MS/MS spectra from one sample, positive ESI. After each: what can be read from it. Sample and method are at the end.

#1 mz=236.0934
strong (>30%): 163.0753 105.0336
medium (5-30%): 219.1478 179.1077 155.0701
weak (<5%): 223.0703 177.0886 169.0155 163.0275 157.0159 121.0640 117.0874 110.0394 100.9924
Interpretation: Tentative composition C12H14NO4+. Elutes at 4.1 min.
Assigned peaks: 105.0336: C7H5O+ loss of C5H9NO3; 121.0640: C8H9O+ loss of C4H5NO3; 155.0701: C8H11O3+ loss of C4H3NO; 163.0753: C10H11O2+ loss of C2H3NO2

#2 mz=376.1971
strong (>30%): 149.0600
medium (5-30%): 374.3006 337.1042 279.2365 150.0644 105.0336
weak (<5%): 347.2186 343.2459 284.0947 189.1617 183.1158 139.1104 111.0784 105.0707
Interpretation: Likely formula C17H26O8 ([M+NH4]+, ion C17H30NO8+). Elutes at 5.4 min.
Candidates for C17H26O8 [M+NH4]+, with the chance of each: 11% O=C(OCCOCCOCCOCCOCCOO)c1ccccc1 (in silico); 89% other
Assigned peaks: 105.0336: C7H5O+; 111.0784: C7H11O+; 139.1104: C9H15O+; 149.0600: C9H9O2+

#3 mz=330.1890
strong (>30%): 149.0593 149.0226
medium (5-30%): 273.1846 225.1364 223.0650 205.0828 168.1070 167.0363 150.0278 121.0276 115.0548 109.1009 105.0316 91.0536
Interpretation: Tentative composition C16H28NO6+. The call may need more than this one scan. Elutes at 6.2 min.
Assigned peaks: 91.0536: C7H7+; 105.0316: C7H5O+; 109.1009: C8H13+; 115.0548: C9H7+; 121.0276: C7H5O2+; 149.0226: C8H5O3+ loss of C8H23NO3; 149.0593: C9H9O2+ loss of C7H19NO4

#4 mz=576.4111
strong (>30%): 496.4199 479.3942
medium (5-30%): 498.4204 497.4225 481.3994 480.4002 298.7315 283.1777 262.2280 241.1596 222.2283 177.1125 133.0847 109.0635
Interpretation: Tentative composition C30H58NO9+. This scan alone may not settle the call. Elutes at 7.5 min.

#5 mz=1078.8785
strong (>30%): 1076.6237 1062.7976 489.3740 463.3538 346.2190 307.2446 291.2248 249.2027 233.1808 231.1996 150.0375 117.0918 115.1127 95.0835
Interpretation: Tentative composition C71H116NO6+. This scan alone may not settle the call. Elutes at 8.5 min.
Assigned peaks: 95.0835: C7H11+; 115.1127: C7H15O+; 117.0918: C6H13O2+; 150.0375: C4H8NO5+; 249.2027: C13H29O4+; 307.2446: C16H35O5+; 346.2190: C17H32NO6+; 463.3538: C32H47O2+; 489.3740: C34H49O2+

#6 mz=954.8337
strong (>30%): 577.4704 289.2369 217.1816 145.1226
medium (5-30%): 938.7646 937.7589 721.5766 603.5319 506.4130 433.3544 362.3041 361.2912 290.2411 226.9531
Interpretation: Tentative composition C61H110NO6+. The selected precursor is its M+2 isotope peak. Elutes at 9.8 min.

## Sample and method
Sample origin: Homo sapiens
MS platform: maXis
Sample metadata: material: skin swab
Dataset: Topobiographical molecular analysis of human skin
